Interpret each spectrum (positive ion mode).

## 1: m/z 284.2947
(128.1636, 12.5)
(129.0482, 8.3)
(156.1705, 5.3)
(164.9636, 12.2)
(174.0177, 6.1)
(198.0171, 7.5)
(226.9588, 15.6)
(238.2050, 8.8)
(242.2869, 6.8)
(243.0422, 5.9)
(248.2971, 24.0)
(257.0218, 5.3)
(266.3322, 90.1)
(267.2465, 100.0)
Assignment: Ion formula probably C18H38NO+. Retention time: 0.2 min.

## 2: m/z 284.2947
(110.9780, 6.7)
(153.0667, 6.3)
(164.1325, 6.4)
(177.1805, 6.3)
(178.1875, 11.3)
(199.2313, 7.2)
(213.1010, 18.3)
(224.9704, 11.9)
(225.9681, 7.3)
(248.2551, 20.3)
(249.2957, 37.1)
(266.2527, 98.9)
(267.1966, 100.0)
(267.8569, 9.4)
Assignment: Ion formula probably C18H38NO+. Much of the strong signal is not assigned to this ion. Retention time: 1.1 min.

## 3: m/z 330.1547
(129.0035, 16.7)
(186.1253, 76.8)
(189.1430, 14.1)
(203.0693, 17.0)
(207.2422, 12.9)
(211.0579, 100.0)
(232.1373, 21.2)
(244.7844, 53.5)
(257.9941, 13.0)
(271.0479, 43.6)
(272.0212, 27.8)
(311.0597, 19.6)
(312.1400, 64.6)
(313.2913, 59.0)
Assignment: No confident formula. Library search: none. Retention time: 1.5 min.

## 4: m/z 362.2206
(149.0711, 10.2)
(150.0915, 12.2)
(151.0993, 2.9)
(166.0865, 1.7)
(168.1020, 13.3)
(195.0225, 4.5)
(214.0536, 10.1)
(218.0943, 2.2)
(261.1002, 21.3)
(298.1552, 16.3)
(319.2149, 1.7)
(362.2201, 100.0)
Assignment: Fragments with one fitting formula: 150.0915 C9H12NO+. No confident formula. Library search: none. Retention time: 2.7 min.

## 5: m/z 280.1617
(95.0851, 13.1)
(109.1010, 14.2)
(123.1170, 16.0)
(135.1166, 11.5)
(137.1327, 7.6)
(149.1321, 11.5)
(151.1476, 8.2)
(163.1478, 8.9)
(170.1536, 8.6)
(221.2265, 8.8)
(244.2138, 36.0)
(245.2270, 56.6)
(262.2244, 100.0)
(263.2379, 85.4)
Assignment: Fragments with one fitting formula: 123.1170 C9H15+, 109.1010 C8H13+, 95.0851 C7H11+. No confident formula. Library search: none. Retention time: 5.1 min.

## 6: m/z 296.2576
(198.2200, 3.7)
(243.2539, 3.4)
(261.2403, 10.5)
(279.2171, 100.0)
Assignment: The ion is C18H34NO2+. A better scan would help confirm this. Retention time: 5.8 min.

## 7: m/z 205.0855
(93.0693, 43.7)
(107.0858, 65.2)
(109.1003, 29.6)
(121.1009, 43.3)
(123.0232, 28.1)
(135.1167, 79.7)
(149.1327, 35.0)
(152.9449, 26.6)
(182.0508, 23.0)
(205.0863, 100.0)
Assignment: The ion is C12H13O3+. Retention time: 5.9 min.

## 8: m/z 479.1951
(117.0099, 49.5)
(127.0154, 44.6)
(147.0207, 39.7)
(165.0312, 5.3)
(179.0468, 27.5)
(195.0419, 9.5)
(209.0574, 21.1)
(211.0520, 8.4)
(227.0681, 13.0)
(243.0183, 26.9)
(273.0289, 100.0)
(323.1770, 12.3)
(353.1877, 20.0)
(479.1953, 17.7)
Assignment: C21H37O8P2+; most likely C21H36O8P2 as [M+H]+. No structure assigned. Retention time: 6.5 min.
Peak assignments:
479.1953: precursor
353.1877: C19H30O4P+
323.1770: C18H28O3P+
273.0289: C7H15O7P2+
243.0183: C6H13O6P2+
211.0520: C10H12O3P+
209.0574: C7H14O5P+
195.0419: C6H12O5P+
179.0468: C6H12O4P+
165.0312: C5H10O4P+
147.0207: C5H8O3P+
127.0154: C2H8O4P+
Possible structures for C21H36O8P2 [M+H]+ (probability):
0.13 COP(=O)(OC)OCC1(CO)COP(Oc2ccc(C(C)(C)C)cc2C(C)(C)C)OC1 (in silico)
0.87 not listed

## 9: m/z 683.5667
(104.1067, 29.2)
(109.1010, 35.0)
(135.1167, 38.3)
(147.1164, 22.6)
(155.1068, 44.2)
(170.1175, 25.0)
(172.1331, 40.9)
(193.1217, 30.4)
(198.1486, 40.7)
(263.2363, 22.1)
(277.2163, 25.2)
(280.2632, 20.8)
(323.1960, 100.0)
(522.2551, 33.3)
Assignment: Fragments with one fitting formula: 172.1331 C9H18NO2+, 170.1175 C9H16NO2+, 155.1068 C9H15O2+, 147.1164 C11H15+, 135.1167 C10H15+, 109.1010 C8H13+, 104.1067 C5H14NO+. Often a marker: 104.1067 (choline); isomers are possible. No confident formula. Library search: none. Retention time: 7.0 min.

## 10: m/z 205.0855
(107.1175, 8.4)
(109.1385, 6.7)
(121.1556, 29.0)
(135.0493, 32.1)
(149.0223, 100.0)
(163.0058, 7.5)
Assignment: Ion formula probably C12H13O3+. Retention time: 8.3 min.
Peak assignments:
149.0223: C8H5O3+ (C4H8 lost)

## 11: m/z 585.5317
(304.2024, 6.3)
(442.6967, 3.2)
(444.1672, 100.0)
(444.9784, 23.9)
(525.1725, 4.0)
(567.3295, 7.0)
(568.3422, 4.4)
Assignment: The ion is C36H70N2NaO2+. Another ion of the same compound would help confirm this. Much of the strong signal is not assigned to this ion. Retention time: 9.5 min.

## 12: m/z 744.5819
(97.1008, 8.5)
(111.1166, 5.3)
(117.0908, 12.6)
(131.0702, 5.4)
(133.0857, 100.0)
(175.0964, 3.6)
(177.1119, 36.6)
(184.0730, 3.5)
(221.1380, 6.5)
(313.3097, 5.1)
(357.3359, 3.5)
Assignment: Tentatively CCCCCCCCCCCCCCCCOCCOCCOCCOCCOCCOCCOCCOCCOCCOCCOCCO or a related isomer (C38H78O12, [M+NH4]+). Retention time: 9.7 min.
Peak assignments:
313.3097: C20H41O2+
221.1380: C10H21O5+
177.1119: C8H17O4+
133.0857: C6H13O3+
131.0702: C6H11O3+
117.0908: C6H13O2+
111.1166: C8H15+
97.1008: C7H13+
Possible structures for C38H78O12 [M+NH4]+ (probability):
0.62 CCCCCCCCCCCCCCCCOCCOCCOCCOCCOCCOCCOCCOCCOCCOCCOCCO
0.38 not listed

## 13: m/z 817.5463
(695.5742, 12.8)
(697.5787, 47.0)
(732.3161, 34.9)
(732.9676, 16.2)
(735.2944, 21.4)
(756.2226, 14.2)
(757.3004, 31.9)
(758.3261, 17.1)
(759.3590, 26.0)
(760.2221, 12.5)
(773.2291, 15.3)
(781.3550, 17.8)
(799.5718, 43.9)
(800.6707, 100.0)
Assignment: Ion formula probably C48H73N4O7+. Another ion of the same compound would help confirm this. Much of the strong signal is not assigned to this ion. Retention time: 13.6 min.

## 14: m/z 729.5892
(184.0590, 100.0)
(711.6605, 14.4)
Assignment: Ion formula probably C41H82N2O6P+. A better scan would help confirm this. Retention time: 18.3 min.

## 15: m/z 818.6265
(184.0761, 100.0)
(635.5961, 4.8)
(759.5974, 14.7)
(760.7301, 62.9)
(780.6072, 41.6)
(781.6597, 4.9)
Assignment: A weak lead: PS O-39:1, C45H88NO9P, [M+H]+. Retention time: 18.8 min.
Peak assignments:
780.6072: C42H87NO9P+ (C3H2 lost)
635.5961: C41H79O4+
184.0761: C12H10NO+

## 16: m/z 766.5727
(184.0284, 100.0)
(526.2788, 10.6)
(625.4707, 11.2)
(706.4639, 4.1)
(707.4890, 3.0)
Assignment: Ion formula probably C44H81NO7P+. A better scan would help confirm this. Retention time: 19.6 min.
Peak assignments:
184.0284: C8H9O3P+•

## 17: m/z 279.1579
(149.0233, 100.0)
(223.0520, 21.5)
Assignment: C16H23O4+; most likely C16H22O4 as [M+H]+. No structure assigned. Retention time: 20.3 min.
Peak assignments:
149.0233: C8H5O3+
Possible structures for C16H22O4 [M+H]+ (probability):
0.27 Dibutyl phthalate, CCCCOC(=O)c1ccccc1C(=O)OCCCC
0.06 Diisobutyl phthalate, CC(C)COC(=O)c1ccccc1C(=O)OCC(C)C
0.05 Octyl hydrogen phthalate, CCCCCCCCOC(=O)c1ccccc1C(=O)O
0.62 not listed

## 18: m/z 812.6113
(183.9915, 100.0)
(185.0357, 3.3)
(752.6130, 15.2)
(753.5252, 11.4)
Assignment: Ion formula probably C44H88NNaO8P+. Retention time: 20.8 min.

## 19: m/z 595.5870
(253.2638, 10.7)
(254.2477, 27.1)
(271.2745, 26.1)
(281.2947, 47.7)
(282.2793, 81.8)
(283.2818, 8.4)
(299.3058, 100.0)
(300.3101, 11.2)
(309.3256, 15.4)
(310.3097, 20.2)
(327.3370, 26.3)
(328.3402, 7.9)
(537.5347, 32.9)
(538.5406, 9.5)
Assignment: Ranked ion formulas (unconfirmed): C36H75N4O2+, score 0.28. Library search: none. Retention time: 21.2 min.

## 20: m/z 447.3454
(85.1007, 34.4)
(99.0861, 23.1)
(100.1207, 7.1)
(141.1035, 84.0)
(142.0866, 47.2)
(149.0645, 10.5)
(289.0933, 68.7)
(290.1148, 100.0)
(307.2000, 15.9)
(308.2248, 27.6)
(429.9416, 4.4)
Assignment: Fragments with one fitting formula: 142.0866 C7H12NO2+, 85.1007 C6H13+. No confident formula. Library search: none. Retention time: 22.8 min.

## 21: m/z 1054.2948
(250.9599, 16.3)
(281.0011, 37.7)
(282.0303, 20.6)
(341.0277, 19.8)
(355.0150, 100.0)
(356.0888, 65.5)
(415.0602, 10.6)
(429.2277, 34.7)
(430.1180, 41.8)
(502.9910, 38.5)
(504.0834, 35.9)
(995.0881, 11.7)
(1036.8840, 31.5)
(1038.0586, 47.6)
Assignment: Reads as siloxane background ion. A better scan would help confirm this. Retention time: 25.0 min.

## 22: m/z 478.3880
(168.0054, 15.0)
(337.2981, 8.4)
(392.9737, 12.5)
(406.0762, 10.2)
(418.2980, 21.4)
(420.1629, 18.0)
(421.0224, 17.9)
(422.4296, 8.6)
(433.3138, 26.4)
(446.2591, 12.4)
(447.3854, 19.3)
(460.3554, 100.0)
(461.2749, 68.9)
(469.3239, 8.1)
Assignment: Ion formula probably C29H52NO4+. Retention time: 25.6 min.

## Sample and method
Species: Homo sapiens
Study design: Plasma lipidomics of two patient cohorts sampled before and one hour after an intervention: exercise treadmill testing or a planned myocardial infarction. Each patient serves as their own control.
Extract: modified Folch chloroform/methanol
Method: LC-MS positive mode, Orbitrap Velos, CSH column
Material: plasma
Dataset: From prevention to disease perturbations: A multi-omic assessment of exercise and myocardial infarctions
